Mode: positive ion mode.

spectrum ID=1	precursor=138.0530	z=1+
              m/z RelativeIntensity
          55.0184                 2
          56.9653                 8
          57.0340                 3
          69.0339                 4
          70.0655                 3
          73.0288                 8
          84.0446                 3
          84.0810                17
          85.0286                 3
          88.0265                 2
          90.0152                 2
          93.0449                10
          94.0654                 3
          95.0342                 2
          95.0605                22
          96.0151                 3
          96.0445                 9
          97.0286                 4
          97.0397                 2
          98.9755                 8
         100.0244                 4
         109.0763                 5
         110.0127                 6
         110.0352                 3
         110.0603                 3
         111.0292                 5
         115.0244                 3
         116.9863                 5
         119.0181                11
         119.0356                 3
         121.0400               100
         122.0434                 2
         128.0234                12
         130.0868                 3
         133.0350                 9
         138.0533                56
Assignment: The ion is C5H9NNaO2+. This ion alone may not settle the call. Retention time: 15 s.

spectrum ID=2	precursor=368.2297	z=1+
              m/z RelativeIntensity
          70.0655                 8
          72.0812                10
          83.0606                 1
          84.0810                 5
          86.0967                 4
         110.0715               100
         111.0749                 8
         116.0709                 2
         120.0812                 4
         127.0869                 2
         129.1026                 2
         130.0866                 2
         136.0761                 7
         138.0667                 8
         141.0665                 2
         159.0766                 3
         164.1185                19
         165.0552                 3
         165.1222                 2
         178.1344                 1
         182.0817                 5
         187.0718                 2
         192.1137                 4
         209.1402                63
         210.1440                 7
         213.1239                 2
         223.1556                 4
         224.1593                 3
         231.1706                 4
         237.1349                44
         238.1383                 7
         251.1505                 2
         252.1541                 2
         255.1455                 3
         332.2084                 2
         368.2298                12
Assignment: Likely formula C17H29N5O4 ([M+H]+, ion C17H30N5O4+). (p = 1.00). Retention time: 33 s.
Assigned peaks: m/z 70.0655 C4H8N+; m/z 72.0812 C4H10N+; m/z 84.0810 C5H10N+; m/z 110.0715 C5H8N3+; m/z 120.0812 C8H10N+; m/z 136.0761 C8H10NO+; m/z 138.0667 C6H8N3O+; m/z 164.1185 C9H14N3+; m/z 182.0817 C9H12NO3+; m/z 192.1137 C10H14N3O+; m/z 209.1402 C10H17N4O+; m/z 223.1556 C11H19N4O+; m/z 237.1349 C11H17N4O2+; m/z 368.2298 C17H30N5O4+ (precursor)
Candidates for C17H29N5O4 [M+H]+, with the chance of each: CCC(C)C(NC(=O)C(NC(=O)C(N)Cc1cnc[nH]1)C(C)C)C(=O)O, p=0.17; CC(C)CC(NC(=O)C(NC(=O)C(N)Cc1cnc[nH]1)C(C)C)C(=O)O, p=0.06; none of these, p=0.77

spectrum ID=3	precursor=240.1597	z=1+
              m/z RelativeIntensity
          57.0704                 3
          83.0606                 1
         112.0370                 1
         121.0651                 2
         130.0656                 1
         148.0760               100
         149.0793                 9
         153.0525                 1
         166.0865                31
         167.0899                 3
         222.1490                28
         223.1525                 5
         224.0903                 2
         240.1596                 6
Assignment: Best structure, with high confidence: Salbutamol, CC(C)(C)NCC(O)c1ccc(O)c(CO)c1 (C13H21NO3, [M+H]+). Much of the strong signal is not assigned to this ion. Retention time: 34 s.

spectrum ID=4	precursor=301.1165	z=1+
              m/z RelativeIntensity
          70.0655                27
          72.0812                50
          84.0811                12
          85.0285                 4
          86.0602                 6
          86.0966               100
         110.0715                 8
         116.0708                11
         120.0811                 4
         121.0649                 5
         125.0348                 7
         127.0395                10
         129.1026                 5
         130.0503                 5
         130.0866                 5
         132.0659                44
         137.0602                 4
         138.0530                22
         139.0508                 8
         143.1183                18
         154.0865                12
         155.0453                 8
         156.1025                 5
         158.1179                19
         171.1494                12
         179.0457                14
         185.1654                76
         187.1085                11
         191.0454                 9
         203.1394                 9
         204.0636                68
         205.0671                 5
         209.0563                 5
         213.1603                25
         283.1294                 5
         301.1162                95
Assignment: Likely formula C14H18N2O4 ([M+Na]+, ion C14H18N2NaO4+). Likely class: Carboxylic acids and derivatives. (p = 0.90). Retention time: 39 s.
Assigned peaks: m/z 70.0655 C4H8N+; m/z 72.0812 C4H10N+; m/z 84.0811 C5H10N+; m/z 85.0285 C4H5O2+; m/z 86.0602 C4H8NO+; m/z 86.0966 C5H12N+; m/z 116.0708 C5H10NO2+; m/z 120.0811 C8H10N+; m/z 121.0649 C8H9O+; m/z 125.0348 C5H5N2O2+; m/z 127.0395 C6H7O3+; m/z 129.1026 C6H13N2O+; m/z 130.0503 C5H8NO3+; m/z 130.0866 C6H12NO2+; m/z 132.0659 C5H10NO3+; m/z 138.0530 C5H9NNaO2+; m/z 139.0508 C6H7N2O2+; m/z 143.1183 C7H15N2O+; m/z 154.0865 C8H12NO2+; m/z 155.0453 C6H7N2O3+; m/z 156.1025 C8H14NO2+; m/z 158.1179 C8H16NO2+; m/z 179.0457 C8H7N2O3+; m/z 187.1085 C8H15N2O3+; m/z 191.0454 C9H7N2O3+; m/z 204.0636 C9H11NNaO3+ loss of C5H7NO; m/z 209.0563 C9H9N2O4+ loss of C5H9Na; m/z 301.1162 C14H18N2NaO4+ (precursor)
Candidates for C14H18N2O4 [M+Na]+, with the chance of each: prolyltyrosine, O=C(O)C(Cc1ccc(O)cc1)NC(=O)C1CCCN1, p=0.16; tyrosyl-proline, NC(Cc1ccc(O)cc1)C(=O)N1CCCC1C(=O)O, p=0.10; none of these, p=0.74

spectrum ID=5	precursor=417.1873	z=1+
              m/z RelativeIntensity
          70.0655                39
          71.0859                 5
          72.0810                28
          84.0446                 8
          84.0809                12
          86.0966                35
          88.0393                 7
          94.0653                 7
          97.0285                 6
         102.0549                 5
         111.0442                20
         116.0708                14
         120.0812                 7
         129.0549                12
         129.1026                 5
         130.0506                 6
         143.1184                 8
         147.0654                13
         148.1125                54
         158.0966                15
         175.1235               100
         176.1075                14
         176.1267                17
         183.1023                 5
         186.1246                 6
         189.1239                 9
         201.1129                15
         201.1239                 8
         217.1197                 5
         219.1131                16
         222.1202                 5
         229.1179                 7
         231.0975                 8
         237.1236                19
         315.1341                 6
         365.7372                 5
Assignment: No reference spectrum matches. Formula candidates: C18H29N2O9+ 0.56. Under C18H29N2O9+: fragment formulas: 315.1341 C17H19N2O4+, 237.1236 C12H17N2O3+, 231.0975 C9H15N2O5+, 229.1179 C10H17N2O4+, 219.1131 C12H15N2O2+, 217.1197 C9H17N2O4+, 201.1239 C9H17N2O3+, 201.1129 C10H17O4+, 189.1239 C8H17N2O3+, 183.1023 C10H15O3+, 176.1075 C11H14NO+, 175.1235 C11H15N2+, 158.0966 C11H12N+, 148.1125 C10H14N+, 147.0654 C6H11O4+, 143.1184 C7H15N2O+, 130.0506 C5H8NO3+, 129.1026 C6H13N2O+, 129.0549 C6H9O3+, 120.0812 C8H10N+, 116.0708 C5H10NO2+, 111.0442 C6H7O2+, 102.0549 C4H8NO2+, 97.0285 C5H5O2+, 94.0653 C6H8N+, 88.0393 C3H6NO2+, 86.0966 C5H12N+, 84.0809 C5H10N+, 84.0446 C4H6NO+, 72.0810 C4H10N+, 71.0859 C5H11+, 70.0655 C4H8N+. Precursor loses C6H12O6 to 237.1236. Retention time: 44 s.

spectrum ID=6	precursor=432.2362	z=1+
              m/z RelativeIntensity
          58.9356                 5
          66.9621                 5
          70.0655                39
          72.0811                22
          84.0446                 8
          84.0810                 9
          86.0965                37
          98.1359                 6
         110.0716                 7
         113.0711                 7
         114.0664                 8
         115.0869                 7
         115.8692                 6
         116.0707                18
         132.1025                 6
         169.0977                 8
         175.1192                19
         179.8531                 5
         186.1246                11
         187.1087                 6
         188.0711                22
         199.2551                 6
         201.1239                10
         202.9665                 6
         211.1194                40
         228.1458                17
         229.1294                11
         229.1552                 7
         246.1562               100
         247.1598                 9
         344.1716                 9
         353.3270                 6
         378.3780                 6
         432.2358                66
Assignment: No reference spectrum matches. No confident formula. Fragments with one fitting formula: 169.0977 C8H13N2O2+, 132.1025 C6H14NO2+, 116.0707 C5H10NO2+, 115.0869 C5H11N2O+, 114.0664 C4H8N3O+, 113.0711 C5H9N2O+, 110.0716 C5H8N3+, 86.0965 C5H12N+, 84.0810 C5H10N+, 84.0446 C4H6NO+, 72.0811 C4H10N+, 70.0655 C4H8N+. Commonly read as 86.0965 (leucine or isoleucine immonium), 70.0655 (proline immonium), though other structures fit. Retention time: 68 s.

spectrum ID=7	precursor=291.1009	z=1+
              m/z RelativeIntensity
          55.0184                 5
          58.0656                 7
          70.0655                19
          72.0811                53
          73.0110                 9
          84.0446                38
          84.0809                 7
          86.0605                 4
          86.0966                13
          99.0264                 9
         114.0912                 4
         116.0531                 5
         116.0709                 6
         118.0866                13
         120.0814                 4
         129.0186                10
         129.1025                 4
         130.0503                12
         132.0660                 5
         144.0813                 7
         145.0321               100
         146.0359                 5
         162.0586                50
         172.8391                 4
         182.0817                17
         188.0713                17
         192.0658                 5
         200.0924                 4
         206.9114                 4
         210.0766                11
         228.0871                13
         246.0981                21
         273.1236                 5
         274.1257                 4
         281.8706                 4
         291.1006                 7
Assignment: Tentatively CC=CSCC(NC(=O)CCC(N)C(=O)O)C(=O)O (C11H18N2O5S, [M+H]+). Likely class: Carboxylic acids and derivatives. (p = 0.63). Retention time: 69 s.
Assigned peaks: m/z 55.0184 C3H3O+; m/z 58.0656 C3H8N+; m/z 70.0655 C4H8N+; m/z 72.0811 C4H10N+; m/z 73.0110 C3H5S+; m/z 84.0446 C4H6NO+; m/z 84.0809 C5H10N+; m/z 86.0966 C5H12N+; m/z 99.0264 C5H7S+; m/z 116.0531 C5H10NS+; m/z 116.0709 C5H10NO2+; m/z 118.0866 C5H12NO2+; m/z 120.0814 C8H10N+; m/z 129.0186 C5H5O4+; m/z 130.0503 C5H8NO3+; m/z 132.0660 C5H10NO3+; m/z 144.0813 C10H10N+; m/z 145.0321 C6H9O2S+; m/z 162.0586 C6H12NO2S+; m/z 182.0817 C9H12NO3+; m/z 188.0713 C11H10NO2+; m/z 192.0658 C10H10NO3+ loss of CH9NO2S; m/z 200.0924 C9H14NO4+ loss of C2H5NOS; m/z 210.0766 C10H12NO4+ loss of CH7NOS; m/z 228.0871 C10H14NO5+ loss of CH5NS; m/z 291.1006 C11H19N2O5S+ (precursor)
Candidates for C11H18N2O5S [M+H]+, with the chance of each: CC=CSCC(NC(=O)CCC(N)C(=O)O)C(=O)O, p=0.63; none of these, p=0.37

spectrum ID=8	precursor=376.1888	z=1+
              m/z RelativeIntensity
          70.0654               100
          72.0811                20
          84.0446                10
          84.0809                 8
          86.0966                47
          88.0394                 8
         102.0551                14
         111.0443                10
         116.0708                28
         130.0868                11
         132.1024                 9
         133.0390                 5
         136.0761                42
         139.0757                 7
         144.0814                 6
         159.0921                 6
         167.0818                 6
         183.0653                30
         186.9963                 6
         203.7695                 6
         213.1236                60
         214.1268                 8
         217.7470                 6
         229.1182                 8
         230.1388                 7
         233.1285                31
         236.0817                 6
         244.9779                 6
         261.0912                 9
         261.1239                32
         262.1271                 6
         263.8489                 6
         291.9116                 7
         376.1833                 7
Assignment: [M+H]+ of C19H25N3O5; a weak lead is Tyr-Pro-Pro, NC(Cc1ccc(O)cc1)C(=O)N1CCCC1C(=O)N1CCCC1C(=O)O or something close to it. Likely class: Polypeptides. (p = 0.69). Retention time: 77 s.
Assigned peaks: m/z 70.0654 C4H8N+; m/z 72.0811 C4H10N+; m/z 84.0446 C4H6NO+; m/z 84.0809 C5H10N+; m/z 86.0966 C5H12N+; m/z 88.0394 C3H6NO2+; m/z 102.0551 C4H8NO2+; m/z 111.0443 C6H7O2+; m/z 116.0708 C5H10NO2+; m/z 130.0868 C6H12NO2+; m/z 132.1024 C6H14NO2+; m/z 133.0390 C7H5N2O+; m/z 136.0761 C8H10NO+; m/z 139.0757 C8H11O2+; m/z 144.0814 C10H10N+; m/z 159.0921 C10H11N2+; m/z 167.0818 C8H11N2O2+; m/z 183.0653 C9H11O4+; m/z 213.1236 C10H17N2O3+; m/z 229.1182 C10H17N2O4+; m/z 230.1388 C11H20NO4+; m/z 233.1285 C13H17N2O2+; m/z 261.0912 C18H13O2+; m/z 261.1239 C14H17N2O3+; m/z 376.1833 C19H26N3O5+ (precursor)
Candidates for C19H25N3O5 [M+H]+, with the chance of each: Tyr-Pro-Pro, NC(Cc1ccc(O)cc1)C(=O)N1CCCC1C(=O)N1CCCC1C(=O)O, p=0.69; none of these, p=0.31

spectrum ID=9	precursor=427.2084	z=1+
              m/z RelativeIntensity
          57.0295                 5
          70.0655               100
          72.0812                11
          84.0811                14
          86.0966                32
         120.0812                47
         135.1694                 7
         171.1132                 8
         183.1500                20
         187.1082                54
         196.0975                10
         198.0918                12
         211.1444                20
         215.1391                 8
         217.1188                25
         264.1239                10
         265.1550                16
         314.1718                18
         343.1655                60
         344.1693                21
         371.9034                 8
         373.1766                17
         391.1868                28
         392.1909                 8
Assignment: Likely formula C20H30N2O8 ([M+H]+, ion C20H31N2O8+). Likely class: Carboxylic acids and derivatives. This scan alone may not settle the call. (p = 0.81). Retention time: 85 s.
Assigned peaks: m/z 70.0655 C4H8N+; m/z 72.0812 C4H10N+; m/z 84.0811 C5H10N+; m/z 86.0966 C5H12N+; m/z 120.0812 C8H10N+; m/z 171.1132 C8H15N2O2+; m/z 183.1500 C10H19N2O+; m/z 187.1082 C8H15N2O3+; m/z 196.0975 C10H14NO3+; m/z 198.0918 C13H12NO+; m/z 211.1444 C11H19N2O2+; m/z 215.1391 C10H19N2O3+; m/z 217.1188 C9H17N2O4+; m/z 264.1239 C14H18NO4+; m/z 265.1550 C14H21N2O3+; m/z 314.1718 C16H26O6+•; m/z 343.1655 C19H23N2O4+ loss of CH8O4; m/z 373.1766 C20H25N2O5+ loss of 3 H2O; m/z 391.1868 C20H27N2O6+ loss of 2 H2O
Candidates for C20H30N2O8 [M+H]+, with the chance of each: CC(C)C(NC(=O)C(Cc1ccccc1)NCC(=O)C(O)C(O)C(O)CO)C(=O)O (in silico), p=0.11; none of these, p=0.89

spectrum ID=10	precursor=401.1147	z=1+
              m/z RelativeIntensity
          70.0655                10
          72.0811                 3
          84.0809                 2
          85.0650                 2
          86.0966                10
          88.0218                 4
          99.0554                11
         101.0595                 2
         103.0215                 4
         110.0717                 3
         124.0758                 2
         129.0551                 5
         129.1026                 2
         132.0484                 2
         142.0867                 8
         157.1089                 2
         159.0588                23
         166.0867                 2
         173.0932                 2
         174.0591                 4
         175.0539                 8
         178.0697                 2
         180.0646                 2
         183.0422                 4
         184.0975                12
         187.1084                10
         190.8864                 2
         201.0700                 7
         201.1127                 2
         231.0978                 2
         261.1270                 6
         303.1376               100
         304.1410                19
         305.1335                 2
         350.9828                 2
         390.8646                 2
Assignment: Tentatively S-acetylphosphopantotheine, CC(=O)SCCNC(=O)CCNC(=O)C(O)C(C)(C)COP(=O)(O)O (C13H25N2O8PS, [M+H]+). Likely class: Carboxylic acids and derivatives. (p = 0.66). Retention time: 85 s.
Assigned peaks: m/z 70.0655 C4H8N+; m/z 86.0966 C5H12N+; m/z 99.0554 C4H7N2O+; m/z 103.0215 C4H7OS+; m/z 129.0551 C6H9O3+; m/z 142.0867 C7H12NO2+; m/z 159.0588 C6H11N2OS+; m/z 175.0539 C6H11N2O2S+; m/z 183.0422 C5H12O5P+; m/z 184.0975 C9H14NO3+; m/z 187.1084 C8H15N2O3+; m/z 201.0700 C8H13N2O2S+; m/z 261.1270 C11H21N2O3S+; m/z 303.1376 C13H23N2O4S+ loss of H3PO4
Candidates for C13H25N2O8PS [M+H]+, with the chance of each: S-acetylphosphopantotheine, CC(=O)SCCNC(=O)CCNC(=O)C(O)C(C)(C)COP(=O)(O)O, p=0.66; none of these, p=0.34

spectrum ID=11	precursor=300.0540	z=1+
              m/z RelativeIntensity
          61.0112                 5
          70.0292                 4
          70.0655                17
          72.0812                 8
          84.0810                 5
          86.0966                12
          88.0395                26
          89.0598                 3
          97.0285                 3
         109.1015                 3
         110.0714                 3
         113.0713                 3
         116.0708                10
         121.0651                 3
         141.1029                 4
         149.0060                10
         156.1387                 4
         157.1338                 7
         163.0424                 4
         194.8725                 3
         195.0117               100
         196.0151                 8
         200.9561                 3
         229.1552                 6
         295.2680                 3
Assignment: Tentative composition C12H14NO6S+. (p = 0.73). Retention time: 88 s.
Assigned peaks: m/z 61.0112 C2H5S+; m/z 70.0655 C4H8N+; m/z 72.0812 C4H10N+; m/z 84.0810 C5H10N+; m/z 88.0395 C3H6NO2+; m/z 116.0708 C5H10NO2+; m/z 149.0060 C8H5OS+; m/z 195.0117 C9H7O3S+

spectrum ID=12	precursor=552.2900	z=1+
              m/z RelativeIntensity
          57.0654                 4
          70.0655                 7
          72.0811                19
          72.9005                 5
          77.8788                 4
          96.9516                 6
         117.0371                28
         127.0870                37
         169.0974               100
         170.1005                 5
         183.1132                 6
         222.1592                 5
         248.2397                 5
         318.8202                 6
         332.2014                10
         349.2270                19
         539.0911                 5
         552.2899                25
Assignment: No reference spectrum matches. Formula candidates: C31H42N3O4S+ 0.33. Fragments with one fitting formula: 169.0974 C8H13N2O2+, 127.0870 C6H11N2O+, 72.0811 C4H10N+, 70.0655 C4H8N+. Retention time: 101 s.

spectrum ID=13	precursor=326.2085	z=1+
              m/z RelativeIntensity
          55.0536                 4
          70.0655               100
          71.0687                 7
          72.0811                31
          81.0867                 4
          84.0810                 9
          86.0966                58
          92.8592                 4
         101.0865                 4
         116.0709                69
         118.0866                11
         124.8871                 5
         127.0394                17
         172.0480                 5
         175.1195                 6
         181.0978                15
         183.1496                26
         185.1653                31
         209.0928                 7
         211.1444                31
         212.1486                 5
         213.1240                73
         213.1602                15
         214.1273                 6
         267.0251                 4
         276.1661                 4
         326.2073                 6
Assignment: [M+H]+ of C16H27N3O4; a weak lead is Ile-Pro-Pro, CCC(C)C(N)C(=O)N1CCCC1C(=O)N1CCCC1C(=O)O or something close to it. Likely class: Polypeptides. (p = 0.52). Retention time: 114 s.
Assigned peaks: m/z 70.0655 C4H8N+; m/z 72.0811 C4H10N+; m/z 84.0810 C5H10N+; m/z 86.0966 C5H12N+; m/z 116.0709 C5H10NO2+; m/z 118.0866 C5H12NO2+; m/z 127.0394 C6H7O3+; m/z 181.0978 C9H13N2O2+; m/z 183.1496 C10H19N2O+; m/z 185.1653 C10H21N2O+; m/z 209.0928 C10H13N2O3+; m/z 211.1444 C11H19N2O2+; m/z 213.1240 C10H17N2O3+; m/z 213.1602 C11H21N2O2+; m/z 326.2073 C16H28N3O4+ (precursor)
Candidates for C16H27N3O4 [M+H]+, with the chance of each: Ile-Pro-Pro, CCC(C)C(N)C(=O)N1CCCC1C(=O)N1CCCC1C(=O)O, p=0.33; Leu-Pro-Pro, CC(C)CC(N)C(=O)N1CCCC1C(=O)N1CCCC1C(=O)O, p=0.13; none of these, p=0.54

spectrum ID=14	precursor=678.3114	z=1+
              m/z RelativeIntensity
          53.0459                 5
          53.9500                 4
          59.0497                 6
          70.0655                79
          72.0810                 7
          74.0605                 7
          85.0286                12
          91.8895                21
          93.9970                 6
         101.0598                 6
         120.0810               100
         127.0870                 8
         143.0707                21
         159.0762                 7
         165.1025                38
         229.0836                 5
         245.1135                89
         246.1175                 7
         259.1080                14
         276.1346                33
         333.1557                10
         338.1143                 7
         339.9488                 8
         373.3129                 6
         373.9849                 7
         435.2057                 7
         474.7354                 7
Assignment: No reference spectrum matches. No confident formula. Fragments with one fitting formula: 165.1025 C9H13N2O+, 159.0762 C6H11N2O3+, 143.0707 C7H11O3+, 127.0870 C6H11N2O+, 120.0810 C8H10N+, 101.0598 C5H9O2+, 85.0286 C4H5O2+, 74.0605 C3H8NO+, 72.0810 C4H10N+, 70.0655 C4H8N+, 59.0497 C3H7O+. Commonly read as 120.0810 (phenylalanine immonium), 70.0655 (proline immonium), though other structures fit. Retention time: 118 s.

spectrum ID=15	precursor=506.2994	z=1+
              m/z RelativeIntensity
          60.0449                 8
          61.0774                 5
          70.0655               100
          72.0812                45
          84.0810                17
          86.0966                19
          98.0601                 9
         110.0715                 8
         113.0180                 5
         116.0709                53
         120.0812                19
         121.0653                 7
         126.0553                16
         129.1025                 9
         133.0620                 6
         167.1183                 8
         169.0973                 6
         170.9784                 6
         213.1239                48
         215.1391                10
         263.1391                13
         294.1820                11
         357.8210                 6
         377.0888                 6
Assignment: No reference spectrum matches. No confident formula. Fragments with one fitting formula: 169.0973 C8H13N2O2+, 167.1183 C9H15N2O+, 129.1025 C6H13N2O+, 126.0553 C6H8NO2+, 121.0653 C8H9O+, 120.0812 C8H10N+, 116.0709 C5H10NO2+, 110.0715 C5H8N3+, 98.0601 C5H8NO+, 86.0966 C5H12N+, 84.0810 C5H10N+, 72.0812 C4H10N+, 70.0655 C4H8N+, 60.0449 C2H6NO+. Commonly read as 120.0812 (phenylalanine immonium), 86.0966 (leucine or isoleucine immonium), 84.0810 (lysine or pipecolate immonium), though other structures fit. Retention time: 126 s.

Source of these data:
Organism or sample type: Homo sapiens
Acquired on: Q Exactive
Preparation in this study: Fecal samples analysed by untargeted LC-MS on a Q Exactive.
Clinical group: inflammatory bowel disease
Material: feces
Project: IBD Stool Samples Metabolomics
Keywords: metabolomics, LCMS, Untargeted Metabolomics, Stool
